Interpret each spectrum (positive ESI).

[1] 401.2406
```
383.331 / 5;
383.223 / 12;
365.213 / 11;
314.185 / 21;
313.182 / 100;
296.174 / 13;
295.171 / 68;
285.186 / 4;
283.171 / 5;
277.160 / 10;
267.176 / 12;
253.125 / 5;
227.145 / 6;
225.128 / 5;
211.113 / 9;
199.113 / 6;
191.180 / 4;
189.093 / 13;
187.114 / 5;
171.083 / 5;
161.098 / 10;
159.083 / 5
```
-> Probably not a sample metabolite as such: calcium adduct ion, CaC18H39N3O2S+. tR 554 s.

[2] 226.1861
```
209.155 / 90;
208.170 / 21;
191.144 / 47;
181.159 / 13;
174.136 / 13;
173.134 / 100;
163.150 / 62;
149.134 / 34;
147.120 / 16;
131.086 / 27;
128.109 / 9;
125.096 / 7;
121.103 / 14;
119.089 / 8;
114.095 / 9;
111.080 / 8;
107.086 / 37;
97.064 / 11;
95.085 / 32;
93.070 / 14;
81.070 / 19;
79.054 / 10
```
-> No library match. No formula scored well. tR 556 s.

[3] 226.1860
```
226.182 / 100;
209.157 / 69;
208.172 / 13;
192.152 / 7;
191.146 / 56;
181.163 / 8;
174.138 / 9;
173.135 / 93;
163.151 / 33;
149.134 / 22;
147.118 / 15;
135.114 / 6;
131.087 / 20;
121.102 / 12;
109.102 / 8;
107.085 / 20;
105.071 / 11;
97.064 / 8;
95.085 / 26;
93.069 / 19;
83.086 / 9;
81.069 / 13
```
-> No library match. No formula scored well. tR 558 s.

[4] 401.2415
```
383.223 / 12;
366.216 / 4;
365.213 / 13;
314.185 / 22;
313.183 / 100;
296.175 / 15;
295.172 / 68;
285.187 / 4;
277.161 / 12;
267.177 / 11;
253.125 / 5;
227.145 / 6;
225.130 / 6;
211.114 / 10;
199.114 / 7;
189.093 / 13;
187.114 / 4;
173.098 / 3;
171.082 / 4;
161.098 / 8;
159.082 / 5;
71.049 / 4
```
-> Probably not a sample metabolite as such: calcium adduct ion, CaC18H39N3O2S+. tR 558 s.

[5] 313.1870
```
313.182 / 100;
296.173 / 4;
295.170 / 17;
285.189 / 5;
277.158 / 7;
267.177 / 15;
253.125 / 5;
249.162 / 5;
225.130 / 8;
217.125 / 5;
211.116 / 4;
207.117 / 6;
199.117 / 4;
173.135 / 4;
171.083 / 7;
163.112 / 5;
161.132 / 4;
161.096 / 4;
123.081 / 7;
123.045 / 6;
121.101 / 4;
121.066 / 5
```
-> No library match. No formula scored well. Precursor loses CO to 285.189. tR 559 s.

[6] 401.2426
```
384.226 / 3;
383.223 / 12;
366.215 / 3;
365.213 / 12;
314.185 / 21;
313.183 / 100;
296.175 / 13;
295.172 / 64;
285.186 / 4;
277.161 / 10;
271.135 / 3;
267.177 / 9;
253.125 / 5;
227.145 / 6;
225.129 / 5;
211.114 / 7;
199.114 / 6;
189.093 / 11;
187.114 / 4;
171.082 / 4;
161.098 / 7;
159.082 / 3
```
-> Probably not a sample metabolite as such: calcium adduct ion, CaC18H39N3O2S+. tR 560 s.

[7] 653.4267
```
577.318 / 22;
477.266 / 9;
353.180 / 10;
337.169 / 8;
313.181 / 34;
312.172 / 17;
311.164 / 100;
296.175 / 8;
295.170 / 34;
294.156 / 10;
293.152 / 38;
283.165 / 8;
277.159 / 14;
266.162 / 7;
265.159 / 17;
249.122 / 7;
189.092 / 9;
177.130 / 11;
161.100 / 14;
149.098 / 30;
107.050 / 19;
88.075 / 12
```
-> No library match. No formula scored well. Fragments with one fitting formula: 88.075 C4H10NO+. tR 563 s.

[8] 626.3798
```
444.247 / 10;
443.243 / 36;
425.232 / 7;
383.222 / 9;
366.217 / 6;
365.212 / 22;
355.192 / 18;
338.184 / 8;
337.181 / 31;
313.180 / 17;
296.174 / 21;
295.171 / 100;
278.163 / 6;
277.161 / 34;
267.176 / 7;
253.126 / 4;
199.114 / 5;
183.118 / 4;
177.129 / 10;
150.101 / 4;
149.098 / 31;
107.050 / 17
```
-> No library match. Tentative formulas, best first: C33H57NO8P+ (100% of fragment height). tR 563 s.

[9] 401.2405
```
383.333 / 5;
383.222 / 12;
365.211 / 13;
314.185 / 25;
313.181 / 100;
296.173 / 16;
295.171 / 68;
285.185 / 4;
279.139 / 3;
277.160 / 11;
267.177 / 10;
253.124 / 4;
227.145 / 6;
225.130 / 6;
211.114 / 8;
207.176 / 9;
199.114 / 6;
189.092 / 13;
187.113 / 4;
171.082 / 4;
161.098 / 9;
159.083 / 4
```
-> Probably not a sample metabolite as such: calcium adduct ion, CaC18H39N3O2S+. tR 569 s.

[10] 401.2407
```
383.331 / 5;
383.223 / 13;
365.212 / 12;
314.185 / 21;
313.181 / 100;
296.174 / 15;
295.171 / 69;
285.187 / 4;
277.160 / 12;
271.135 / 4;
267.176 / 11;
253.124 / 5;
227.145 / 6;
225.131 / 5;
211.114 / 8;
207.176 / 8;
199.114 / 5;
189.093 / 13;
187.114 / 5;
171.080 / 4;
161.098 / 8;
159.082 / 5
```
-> Probably not a sample metabolite as such: calcium adduct ion, CaC18H39N3O2S+. tR 570 s.

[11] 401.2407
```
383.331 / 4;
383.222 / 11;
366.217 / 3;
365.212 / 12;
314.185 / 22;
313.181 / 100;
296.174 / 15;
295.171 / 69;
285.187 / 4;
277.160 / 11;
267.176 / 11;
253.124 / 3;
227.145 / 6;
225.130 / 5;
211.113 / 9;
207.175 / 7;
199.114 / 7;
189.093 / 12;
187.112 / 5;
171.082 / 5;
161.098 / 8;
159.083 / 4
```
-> Probably not a sample metabolite as such: calcium adduct ion, CaC18H39N3O2S+. tR 570 s.

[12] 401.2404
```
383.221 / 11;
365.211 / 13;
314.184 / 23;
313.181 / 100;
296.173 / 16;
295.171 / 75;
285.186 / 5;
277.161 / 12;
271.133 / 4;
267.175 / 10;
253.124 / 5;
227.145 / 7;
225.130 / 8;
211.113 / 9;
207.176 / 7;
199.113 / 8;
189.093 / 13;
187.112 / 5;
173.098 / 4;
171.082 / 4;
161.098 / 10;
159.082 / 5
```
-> Probably not a sample metabolite as such: calcium adduct ion, CaC18H39N3O2S+. tR 571 s.

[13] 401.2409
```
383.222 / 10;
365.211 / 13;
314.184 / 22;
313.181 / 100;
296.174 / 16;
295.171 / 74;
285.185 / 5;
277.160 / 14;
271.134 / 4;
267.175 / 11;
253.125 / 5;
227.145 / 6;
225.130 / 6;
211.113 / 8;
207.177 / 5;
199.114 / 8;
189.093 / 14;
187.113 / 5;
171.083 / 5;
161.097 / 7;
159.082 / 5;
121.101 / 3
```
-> Probably not a sample metabolite as such: calcium adduct ion, CaC18H39N3O2S+. tR 572 s.

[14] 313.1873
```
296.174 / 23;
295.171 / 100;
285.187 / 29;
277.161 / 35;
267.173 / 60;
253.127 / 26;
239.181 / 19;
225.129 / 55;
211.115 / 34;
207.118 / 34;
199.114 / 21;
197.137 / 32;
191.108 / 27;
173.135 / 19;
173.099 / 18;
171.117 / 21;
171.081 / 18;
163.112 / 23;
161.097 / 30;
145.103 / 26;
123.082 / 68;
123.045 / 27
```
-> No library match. No formula scored well. Fragments with one fitting formula: 123.082 C8H11O+. tR 573 s.

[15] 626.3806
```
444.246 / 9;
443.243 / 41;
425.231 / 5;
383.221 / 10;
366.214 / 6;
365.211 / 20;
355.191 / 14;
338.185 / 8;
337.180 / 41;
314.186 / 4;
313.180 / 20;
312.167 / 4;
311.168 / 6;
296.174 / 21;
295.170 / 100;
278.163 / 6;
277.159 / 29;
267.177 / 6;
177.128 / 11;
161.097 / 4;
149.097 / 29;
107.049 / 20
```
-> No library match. Tentative formulas, best first: C33H57NO8P+ (100% of fragment height). tR 578 s.

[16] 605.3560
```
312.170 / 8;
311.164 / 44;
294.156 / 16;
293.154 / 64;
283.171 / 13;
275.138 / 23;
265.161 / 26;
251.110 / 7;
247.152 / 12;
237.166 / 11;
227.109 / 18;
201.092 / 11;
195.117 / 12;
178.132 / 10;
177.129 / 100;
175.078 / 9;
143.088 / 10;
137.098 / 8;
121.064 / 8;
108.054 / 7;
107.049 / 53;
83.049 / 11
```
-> Best ion formula, uncertain: C37H49O7+. tR 579 s.
Fragment ions: 83.049 C5H7O+; 107.049 C7H7O+; 121.064 C8H9O+; 177.129 C12H17O+; 195.117 C15H15+; 201.092 C13H13O2+; 227.109 C15H15O2+; 237.166 C18H21+; 247.152 C12H23O5+; 251.110 C10H19O7+; 283.171 C19H23O2+; 293.154 C20H21O2+; 311.164 C20H23O3+

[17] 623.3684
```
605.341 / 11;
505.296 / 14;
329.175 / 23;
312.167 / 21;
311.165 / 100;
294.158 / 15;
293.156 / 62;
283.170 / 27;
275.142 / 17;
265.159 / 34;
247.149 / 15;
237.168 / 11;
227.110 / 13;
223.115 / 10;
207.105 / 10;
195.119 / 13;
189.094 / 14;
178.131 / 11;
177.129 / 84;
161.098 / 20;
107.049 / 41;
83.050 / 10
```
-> Best ion formula, uncertain: C36H51N2O7+. Another ion of the same compound would help confirm this. tR 581 s.
Fragment ions: 83.050 C5H7O+; 107.049 C7H7O+; 195.119 C15H15+; 223.115 C9H19O6+; 227.110 C8H19O7+; 237.168 C11H25O5+; 247.149 C19H19+; 265.159 C19H21O+; 275.142 C20H19O+; 283.170 C19H23O2+; 311.165 C20H23O3+; 329.175 C20H25O4+; 505.296 C32H41O5+

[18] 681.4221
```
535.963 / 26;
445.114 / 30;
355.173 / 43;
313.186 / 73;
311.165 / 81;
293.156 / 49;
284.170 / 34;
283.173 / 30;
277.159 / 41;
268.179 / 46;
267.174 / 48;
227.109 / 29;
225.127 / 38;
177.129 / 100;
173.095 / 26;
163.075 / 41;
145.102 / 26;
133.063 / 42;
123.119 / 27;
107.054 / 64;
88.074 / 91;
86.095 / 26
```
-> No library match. No formula scored well. Fragments with one fitting formula: 88.074 C4H10NO+, 86.095 C5H12N+. Possible markers: 86.095 (leucine or isoleucine immonium). tR 581 s.

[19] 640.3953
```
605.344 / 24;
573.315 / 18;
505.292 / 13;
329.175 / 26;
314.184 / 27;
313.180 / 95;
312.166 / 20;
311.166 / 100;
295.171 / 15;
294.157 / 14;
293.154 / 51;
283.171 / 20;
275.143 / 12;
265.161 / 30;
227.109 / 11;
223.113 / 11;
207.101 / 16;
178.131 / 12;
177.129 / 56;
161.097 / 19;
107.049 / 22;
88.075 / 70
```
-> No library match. No formula scored well. Fragments with one fitting formula: 88.075 C4H10NO+. tR 586 s.

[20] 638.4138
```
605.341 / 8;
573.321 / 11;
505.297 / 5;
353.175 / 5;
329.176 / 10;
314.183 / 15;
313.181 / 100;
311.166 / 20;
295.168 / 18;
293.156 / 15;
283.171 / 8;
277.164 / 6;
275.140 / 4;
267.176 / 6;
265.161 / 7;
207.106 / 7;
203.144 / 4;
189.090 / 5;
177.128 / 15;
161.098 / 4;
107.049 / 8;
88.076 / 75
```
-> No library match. Tentative formulas, best first: C31H60NO12+ (89% of fragment height). Fragments with one fitting formula: 88.076 C4H10NO+. tR 589 s.

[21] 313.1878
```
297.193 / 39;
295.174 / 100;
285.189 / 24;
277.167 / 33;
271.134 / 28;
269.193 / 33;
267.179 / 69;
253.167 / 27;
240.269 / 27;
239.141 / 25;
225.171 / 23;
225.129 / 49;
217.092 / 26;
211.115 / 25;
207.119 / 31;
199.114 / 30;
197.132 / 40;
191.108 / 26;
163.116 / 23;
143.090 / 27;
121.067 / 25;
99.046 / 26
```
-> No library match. No formula scored well. Precursor loses H2O to 295.174, 2 H2O to 277.167, C2H4O2 to 253.167. tR 595 s.

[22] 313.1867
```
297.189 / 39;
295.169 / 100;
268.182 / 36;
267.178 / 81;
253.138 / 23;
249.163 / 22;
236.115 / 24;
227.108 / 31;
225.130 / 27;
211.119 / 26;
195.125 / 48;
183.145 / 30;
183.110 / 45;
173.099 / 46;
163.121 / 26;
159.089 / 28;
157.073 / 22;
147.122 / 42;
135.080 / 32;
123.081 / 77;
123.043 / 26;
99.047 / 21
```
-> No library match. No formula scored well. tR 596 s.

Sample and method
Organism: Euphorbia amygdaloides
Acquired on: Maxis II q-TOF
Preparation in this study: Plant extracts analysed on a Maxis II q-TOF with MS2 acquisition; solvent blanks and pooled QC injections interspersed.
Sample: material: stem
Project: Various plant parts
